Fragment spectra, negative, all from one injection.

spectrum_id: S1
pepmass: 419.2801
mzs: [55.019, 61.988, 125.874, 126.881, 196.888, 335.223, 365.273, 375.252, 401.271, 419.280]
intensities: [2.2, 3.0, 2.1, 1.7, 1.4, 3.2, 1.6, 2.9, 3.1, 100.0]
The ion is C25H39O5-. CE 27.5.

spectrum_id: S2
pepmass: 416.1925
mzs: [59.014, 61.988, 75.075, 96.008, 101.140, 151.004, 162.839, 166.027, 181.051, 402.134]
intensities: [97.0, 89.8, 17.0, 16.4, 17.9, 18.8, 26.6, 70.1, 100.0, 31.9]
Tentative formulas, best first: C19H30NO9- 0.76. Assuming C19H30NO9-: main product ions: 181.051 C9H9O4-, 59.014 C2H3O2-. CE 27.5.

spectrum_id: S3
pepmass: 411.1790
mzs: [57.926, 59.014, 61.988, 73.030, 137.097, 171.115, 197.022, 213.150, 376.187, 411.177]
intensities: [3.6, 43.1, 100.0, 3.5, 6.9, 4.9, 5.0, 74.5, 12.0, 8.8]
By mass alone: 137.097 C9H13O-, 59.014 C2H3O2-. CE 27.5.

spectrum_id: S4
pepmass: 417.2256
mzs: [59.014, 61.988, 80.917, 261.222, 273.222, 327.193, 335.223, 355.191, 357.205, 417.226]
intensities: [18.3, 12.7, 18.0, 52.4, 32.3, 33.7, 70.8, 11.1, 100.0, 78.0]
Mass differences fit C2H4O2 to 357.205. By mass alone: 59.014 C2H3O2-. CE 27.5.

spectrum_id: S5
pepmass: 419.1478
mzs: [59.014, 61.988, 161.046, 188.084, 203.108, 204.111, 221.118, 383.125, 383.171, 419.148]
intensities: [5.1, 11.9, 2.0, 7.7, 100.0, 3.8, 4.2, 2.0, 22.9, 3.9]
Ion formula probably C19H28ClO8-. Estimated probability 0.79. CE 27.5.
Peak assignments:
59.014 C2H3O2-
203.108 C13H15O2-
221.118 C13H17O3-
383.171 C19H27O8- (loss of HCl)
419.148 C19H28ClO8- precursor

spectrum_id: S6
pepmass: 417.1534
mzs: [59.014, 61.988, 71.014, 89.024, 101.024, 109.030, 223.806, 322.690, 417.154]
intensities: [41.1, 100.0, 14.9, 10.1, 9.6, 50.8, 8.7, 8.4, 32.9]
By mass alone: 109.030 C6H5O2-, 89.024 C3H5O3-, 71.014 C3H3O2-, 59.014 C2H3O2-. CE 27.5.

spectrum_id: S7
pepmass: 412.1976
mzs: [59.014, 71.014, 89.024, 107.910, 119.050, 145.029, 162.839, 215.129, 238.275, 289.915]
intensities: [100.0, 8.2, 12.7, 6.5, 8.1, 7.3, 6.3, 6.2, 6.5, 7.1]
Ion formula probably C20H30NO8-. Estimated probability 0.70. CE 27.5.
Peak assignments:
59.014 C2H3O2-
71.014 C3H3O2-
89.024 C3H5O3-
119.050 C8H7O-
145.029 C9H5O2-
215.129 C11H19O4-

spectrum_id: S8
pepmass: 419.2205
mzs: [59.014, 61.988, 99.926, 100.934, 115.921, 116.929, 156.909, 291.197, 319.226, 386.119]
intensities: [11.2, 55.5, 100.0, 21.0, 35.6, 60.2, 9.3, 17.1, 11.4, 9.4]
By mass alone: 59.014 C2H3O2-. CE 27.5.

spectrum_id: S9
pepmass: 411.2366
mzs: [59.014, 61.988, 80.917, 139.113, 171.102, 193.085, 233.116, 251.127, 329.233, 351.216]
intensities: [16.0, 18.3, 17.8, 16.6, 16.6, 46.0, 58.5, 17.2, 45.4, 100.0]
Mass differences fit C2H4O2 to 351.216. By mass alone: 171.102 C9H15O3-, 139.113 C9H15O-, 59.014 C2H3O2-. CE 27.5.

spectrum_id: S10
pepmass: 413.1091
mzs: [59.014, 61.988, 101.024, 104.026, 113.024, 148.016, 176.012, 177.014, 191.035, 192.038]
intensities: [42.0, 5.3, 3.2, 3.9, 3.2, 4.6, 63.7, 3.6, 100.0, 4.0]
[M+CH3COO]- of C16H18O9; probably Scopolin, COc1cc2ccc(=O)oc2cc1OC1OC(CO)C(O)C(O)C1O or a near isomer. Estimated probability 0.88. CE 27.5.
Peak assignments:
59.014 C2H3O2-
191.035 C10H7O4-
Structure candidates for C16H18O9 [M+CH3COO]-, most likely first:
0.36 Scopolin, COc1cc2ccc(=O)oc2cc1OC1OC(CO)C(O)C(O)C1O
0.07 Magnolioside, COc1cc2oc(=O)ccc2cc1OC1OC(CO)C(O)C(O)C1O
0.57 something else

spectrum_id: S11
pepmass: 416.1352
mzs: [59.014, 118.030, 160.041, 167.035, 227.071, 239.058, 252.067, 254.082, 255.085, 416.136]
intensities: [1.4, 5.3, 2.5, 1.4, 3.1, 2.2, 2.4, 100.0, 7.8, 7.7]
Likely formula C21H23NO8 ([M-H]-, ion C21H22NO8-). Estimated probability 0.82. CE 27.5.
Peak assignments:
118.030 C7H4NO-
254.082 C15H12NO3-
416.136 C21H22NO8- precursor

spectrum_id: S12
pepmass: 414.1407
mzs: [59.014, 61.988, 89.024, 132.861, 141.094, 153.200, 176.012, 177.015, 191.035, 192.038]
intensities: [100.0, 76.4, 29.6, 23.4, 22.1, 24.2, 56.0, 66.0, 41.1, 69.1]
Ion formula probably C18H24NO10-. Estimated probability 0.51. CE 27.5.
Peak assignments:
59.014 C2H3O2-
89.024 C3H5O3-
191.035 C10H7O4-

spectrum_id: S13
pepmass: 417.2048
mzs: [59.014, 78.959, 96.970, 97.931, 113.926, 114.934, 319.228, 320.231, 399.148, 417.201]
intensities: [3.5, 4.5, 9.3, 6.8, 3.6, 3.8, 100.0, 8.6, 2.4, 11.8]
Tentative formulas, best first: C20H34O7P- 0.84. If right, neutral C20H35O7P, [M-H]-. Assuming C20H34O7P-: fragment formulas: 319.228 C20H31O3-, 96.970 H2O4P-, 78.959 O3P-. Mass differences fit H3PO4 to 319.228. CE 27.5.

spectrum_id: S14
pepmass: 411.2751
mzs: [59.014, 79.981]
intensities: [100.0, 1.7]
Likely formula C23H40O6 ([M-H]-, ion C23H39O6-). Estimated probability 0.81. CE 27.5.
Peak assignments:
59.014 C2H3O2-

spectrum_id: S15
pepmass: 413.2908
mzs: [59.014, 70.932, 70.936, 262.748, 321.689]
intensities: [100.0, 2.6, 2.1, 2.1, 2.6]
Likely formula C23H42O6 ([M-H]-, ion C23H41O6-). Estimated probability 0.89. CE 27.5.
Peak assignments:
59.014 C2H3O2-

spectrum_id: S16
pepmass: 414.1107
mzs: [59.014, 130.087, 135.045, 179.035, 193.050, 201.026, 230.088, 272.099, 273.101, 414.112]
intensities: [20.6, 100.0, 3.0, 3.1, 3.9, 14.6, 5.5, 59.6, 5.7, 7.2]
By mass alone: 130.087 C6H12NO2-, 59.014 C2H3O2-. CE 27.5.

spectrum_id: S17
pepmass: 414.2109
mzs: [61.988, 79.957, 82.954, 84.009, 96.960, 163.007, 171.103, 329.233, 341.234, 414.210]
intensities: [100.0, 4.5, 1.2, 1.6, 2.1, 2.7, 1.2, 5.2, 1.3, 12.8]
Tentative formulas, best first: C24H32NO3S- 0.57. CE 27.5.

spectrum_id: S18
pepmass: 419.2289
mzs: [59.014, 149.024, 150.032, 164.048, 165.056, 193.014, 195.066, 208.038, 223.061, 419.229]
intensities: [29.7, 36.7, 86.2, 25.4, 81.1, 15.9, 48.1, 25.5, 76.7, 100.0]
Ion formula probably C20H35O9-. This spectrum alone may not be enough to confirm it. Estimated probability 0.72. CE 27.5.
Peak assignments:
59.014 C2H3O2-
149.024 C8H5O3-
150.032 C8H6O3-•
164.048 C9H8O3-•
165.056 C9H9O3-
193.014 C9H5O5-
195.066 C10H11O4-
208.038 C10H8O5-•
223.061 C11H11O5-
419.229 C20H35O9- precursor

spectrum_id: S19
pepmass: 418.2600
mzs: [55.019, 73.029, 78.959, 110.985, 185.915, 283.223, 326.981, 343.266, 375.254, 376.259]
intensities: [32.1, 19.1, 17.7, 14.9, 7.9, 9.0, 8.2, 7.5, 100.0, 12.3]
Ion formula probably C24H36NO5-. Estimated probability 0.87. CE 27.5.
Peak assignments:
55.019 C3H3O-
73.029 C3H5O2-
375.254 C23H35O4- (loss of HNCO)

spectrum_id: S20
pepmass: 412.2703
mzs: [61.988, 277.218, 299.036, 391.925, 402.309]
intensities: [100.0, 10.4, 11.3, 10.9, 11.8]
Ion formula probably C22H38NO6-. Estimated probability 0.89. CE 27.5.
Peak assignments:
277.218 C18H29O2-

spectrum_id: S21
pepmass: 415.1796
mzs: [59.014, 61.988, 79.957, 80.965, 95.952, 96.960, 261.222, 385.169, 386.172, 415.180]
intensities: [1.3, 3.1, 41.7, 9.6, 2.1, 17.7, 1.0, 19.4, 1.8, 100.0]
Tentative formulas, best first: C20H31O7S- 0.81. If right, neutral C20H32O7S, [M-H]-. Assuming C20H31O7S-: peaks explained: 385.169 C19H29O6S-, 96.960 HO4S-, 80.965 HO3S-. Mass differences fit CH2O to 385.169. CE 27.5.

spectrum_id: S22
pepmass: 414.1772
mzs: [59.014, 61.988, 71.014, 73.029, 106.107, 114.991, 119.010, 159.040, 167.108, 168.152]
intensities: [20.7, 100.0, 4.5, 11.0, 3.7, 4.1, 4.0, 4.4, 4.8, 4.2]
Ion formula probably C19H28NO9-. Estimated probability 0.74. CE 27.5.
Peak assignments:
59.014 C2H3O2-
71.014 C3H3O2-
73.029 C3H5O2-
167.108 C10H15O2-

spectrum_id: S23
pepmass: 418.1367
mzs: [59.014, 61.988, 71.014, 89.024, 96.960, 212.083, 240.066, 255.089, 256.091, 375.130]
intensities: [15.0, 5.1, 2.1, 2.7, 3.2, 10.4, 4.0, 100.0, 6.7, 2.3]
By mass alone: 59.014 C2H3O2-. CE 27.5.

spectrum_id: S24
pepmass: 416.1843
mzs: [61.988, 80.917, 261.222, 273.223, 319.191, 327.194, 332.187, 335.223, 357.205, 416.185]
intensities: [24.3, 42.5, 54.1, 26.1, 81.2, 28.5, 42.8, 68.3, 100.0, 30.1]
No annotation. CE 27.5.

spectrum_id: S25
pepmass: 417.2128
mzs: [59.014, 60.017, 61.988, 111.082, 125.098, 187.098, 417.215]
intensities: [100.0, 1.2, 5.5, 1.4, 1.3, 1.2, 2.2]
Ion formula probably C20H33O9-. Estimated probability 0.66. CE 27.5.
Peak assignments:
59.014 C2H3O2-
417.215 C20H33O9- precursor

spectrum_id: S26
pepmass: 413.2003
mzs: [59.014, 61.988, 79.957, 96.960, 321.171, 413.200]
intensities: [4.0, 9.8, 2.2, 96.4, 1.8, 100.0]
Ion formula probably C21H33O6S-. Class: Steroids and steroid derivatives. Estimated probability 0.87. CE 27.5.
Peak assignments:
59.014 C2H3O2-
96.960 HO4S-
413.200 C21H33O6S- precursor

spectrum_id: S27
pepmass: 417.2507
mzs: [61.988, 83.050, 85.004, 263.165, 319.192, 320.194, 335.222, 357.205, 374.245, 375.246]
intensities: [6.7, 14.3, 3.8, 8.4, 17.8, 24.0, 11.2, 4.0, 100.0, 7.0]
Ion formula probably C22H33N4O4-. Estimated probability 0.62. CE 27.5.
Peak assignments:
83.050 C5H7O-
319.192 C19H27O4- (loss of C3H6N4)
335.222 C18H29N3O3-•
374.245 C21H32N3O3- (loss of HNCO)

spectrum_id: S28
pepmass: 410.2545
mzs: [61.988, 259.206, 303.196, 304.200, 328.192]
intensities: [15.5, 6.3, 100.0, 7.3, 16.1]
Tentative formulas, best first: C22H36NO6- 0.75. Assuming C22H36NO6-: assigned ions: 328.192 C20H26NO3-, 303.196 C19H27O3-, 259.206 C18H27O-. CE 27.5.

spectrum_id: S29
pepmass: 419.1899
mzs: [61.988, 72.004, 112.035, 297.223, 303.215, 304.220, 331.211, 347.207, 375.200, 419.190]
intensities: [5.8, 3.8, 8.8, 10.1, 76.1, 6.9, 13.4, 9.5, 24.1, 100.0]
Tentative formulas, best first: C23H31O5S- 0.49. Mass differences fit CO2 to 375.200. CE 27.5.

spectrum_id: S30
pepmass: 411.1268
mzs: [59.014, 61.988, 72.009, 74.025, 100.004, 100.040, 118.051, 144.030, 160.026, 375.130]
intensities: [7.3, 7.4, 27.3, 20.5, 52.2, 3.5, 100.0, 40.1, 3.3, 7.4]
Likely N6-Threonylcarbamoyladenosine, CC(O)C(NC(=O)Nc1ncnc2c1ncn2C1OC(CO)C(O)C1O)C(=O)O (C15H20N6O8, [M-H]-). Estimated probability 0.85. CE 27.5.
Peak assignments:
59.014 C2H3O2- acetate or sugar cross-ring ion
72.009 C2H2NO2-
74.025 C2H4NO2- glycinate
100.004 C3H2NO3-
118.051 C4H8NO3-
144.030 C5H6NO4-
Structure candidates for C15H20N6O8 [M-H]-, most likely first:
0.85 N6-Threonylcarbamoyladenosine, CC(O)C(NC(=O)Nc1ncnc2c1ncn2C1OC(CO)C(O)C1O)C(=O)O
0.15 something else

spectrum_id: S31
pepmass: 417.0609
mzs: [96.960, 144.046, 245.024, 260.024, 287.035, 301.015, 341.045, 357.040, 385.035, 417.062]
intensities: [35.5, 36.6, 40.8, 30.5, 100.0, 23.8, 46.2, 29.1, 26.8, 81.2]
Tentative formulas, best first: C15H17N2O10S- 0.70; C18H14ClN4O6- 0.18. If right, neutral C15H18N2O10S, [M-H]-. Assuming C15H17N2O10S-: fragment formulas: 385.035 C14H13N2O9S-, 357.040 C13H13N2O8S-, 341.045 C13H13N2O7S-, 301.015 C10H9N2O7S-, 287.035 C10H11N2O6S-, 260.024 C9H10NO6S-, 245.024 C8H9N2O5S-, 144.046 C9H6NO-, 96.960 HO4S-. Mass differences fit CH4O to 385.035, C2H4O2 to 357.040. CE 27.5.

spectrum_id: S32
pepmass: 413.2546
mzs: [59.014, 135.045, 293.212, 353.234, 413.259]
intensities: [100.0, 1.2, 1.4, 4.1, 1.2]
Likely formula C22H38O7 ([M-H]-, ion C22H37O7-). Estimated probability 0.79. CE 27.5.
Peak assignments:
59.014 C2H3O2-
353.234 C20H33O5- (loss of C2H4O2)
413.259 C22H37O7- precursor

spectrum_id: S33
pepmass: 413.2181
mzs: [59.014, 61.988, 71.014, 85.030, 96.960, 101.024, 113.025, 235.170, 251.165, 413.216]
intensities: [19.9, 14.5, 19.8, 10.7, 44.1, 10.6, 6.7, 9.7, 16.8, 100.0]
Mass differences fit C6H10O5 to 251.165. By mass alone: 113.025 C5H5O3-, 101.024 C4H5O3-, 85.030 C4H5O2-, 71.014 C3H3O2-, 59.014 C2H3O2-. CE 27.5.

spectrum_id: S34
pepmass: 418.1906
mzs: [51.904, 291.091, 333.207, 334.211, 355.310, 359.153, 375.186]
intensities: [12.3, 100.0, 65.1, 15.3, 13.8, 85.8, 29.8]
Tentative formulas, best first: C22H29ClN3O3- 0.55. If right, neutral C22H30ClN3O3, [M-H]-. Assuming C22H29ClN3O3-: fragment formulas: 375.186 C21H28ClN2O2-, 359.153 C20H24ClN2O2-, 291.091 C15H16ClN2O2-. Mass differences fit HNCO to 375.186. CE 27.5.

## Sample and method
Study organism: Sagittaria trifolia
Mass spectrometer: Q Exactive
Project: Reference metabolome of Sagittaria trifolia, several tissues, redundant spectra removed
